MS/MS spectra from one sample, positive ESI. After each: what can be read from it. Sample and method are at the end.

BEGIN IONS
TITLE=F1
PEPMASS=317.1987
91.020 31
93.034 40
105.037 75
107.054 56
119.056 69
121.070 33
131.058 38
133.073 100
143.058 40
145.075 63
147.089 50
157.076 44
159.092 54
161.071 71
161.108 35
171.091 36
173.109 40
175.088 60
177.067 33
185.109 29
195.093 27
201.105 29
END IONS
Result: No annotation. RT 0.6 min.

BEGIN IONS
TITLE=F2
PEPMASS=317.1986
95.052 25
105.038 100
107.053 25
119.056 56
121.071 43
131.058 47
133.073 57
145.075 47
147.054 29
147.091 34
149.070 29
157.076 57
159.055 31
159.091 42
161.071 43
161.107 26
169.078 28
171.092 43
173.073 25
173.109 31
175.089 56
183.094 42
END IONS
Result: No annotation. RT 1.8 min.

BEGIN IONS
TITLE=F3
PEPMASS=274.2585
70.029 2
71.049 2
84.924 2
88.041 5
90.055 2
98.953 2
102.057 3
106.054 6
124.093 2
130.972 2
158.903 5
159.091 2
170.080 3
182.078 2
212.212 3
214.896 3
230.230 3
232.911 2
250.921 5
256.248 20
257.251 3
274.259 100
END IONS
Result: Neutral losses: H2O to 256.248. RT 3.7 min.

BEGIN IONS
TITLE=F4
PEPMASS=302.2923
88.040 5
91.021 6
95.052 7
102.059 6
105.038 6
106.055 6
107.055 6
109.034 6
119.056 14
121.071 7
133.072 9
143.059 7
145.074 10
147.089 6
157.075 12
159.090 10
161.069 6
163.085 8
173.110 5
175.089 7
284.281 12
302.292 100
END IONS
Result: Neutral losses: H2O to 284.281. RT 4.7 min.

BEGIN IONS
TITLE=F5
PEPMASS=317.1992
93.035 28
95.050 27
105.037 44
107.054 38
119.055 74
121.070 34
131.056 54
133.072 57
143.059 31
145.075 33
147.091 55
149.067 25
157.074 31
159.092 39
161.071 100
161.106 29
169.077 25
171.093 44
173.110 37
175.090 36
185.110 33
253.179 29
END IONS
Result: Not annotated. RT 5.6 min.

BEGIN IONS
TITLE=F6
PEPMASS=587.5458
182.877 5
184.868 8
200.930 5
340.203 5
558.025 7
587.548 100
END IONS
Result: Likely inorganic or metal-containing ion. RT 8.1 min.

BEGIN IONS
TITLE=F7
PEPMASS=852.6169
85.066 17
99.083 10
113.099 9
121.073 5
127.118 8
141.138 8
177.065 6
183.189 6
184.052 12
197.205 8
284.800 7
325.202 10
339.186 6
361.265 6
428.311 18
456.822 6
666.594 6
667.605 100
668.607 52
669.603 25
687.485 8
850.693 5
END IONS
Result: Best ion formula, uncertain: C48H87NO9P+. RT 8.9 min.
Peak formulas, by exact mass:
- 85.066: C5H9O+
- 325.202: C18H29O5+
- 666.594: C41H81NO3P+
- 667.605: C45H79O3+
- 669.603: C41H81O6+

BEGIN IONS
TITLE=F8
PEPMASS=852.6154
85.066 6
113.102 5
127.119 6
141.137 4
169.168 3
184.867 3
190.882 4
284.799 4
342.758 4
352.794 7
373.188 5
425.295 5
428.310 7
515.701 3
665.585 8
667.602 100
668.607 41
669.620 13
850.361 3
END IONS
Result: Best ion formula, uncertain: C48H87NO9P+. RT 9.4 min.
Peak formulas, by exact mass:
- 667.602: C45H79O3+
- 669.620: C45H81O3+

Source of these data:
Organism: Sarcophyton glaucum
MS platform: maXis
Preparation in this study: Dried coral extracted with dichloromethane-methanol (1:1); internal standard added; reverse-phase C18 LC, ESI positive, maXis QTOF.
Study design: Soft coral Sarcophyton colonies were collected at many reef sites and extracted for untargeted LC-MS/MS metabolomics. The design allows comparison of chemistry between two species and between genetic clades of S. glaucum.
Material: soft coral tissue, dried
Method: C18 reverse phase, ESI positive, maXis
Genotype: clade F
Latitude and longitude as deposited: 7.31 N, 134.52 E
Extract: dichloromethane-methanol (1:1)
Study: Sarcophyton coral samples from Palau
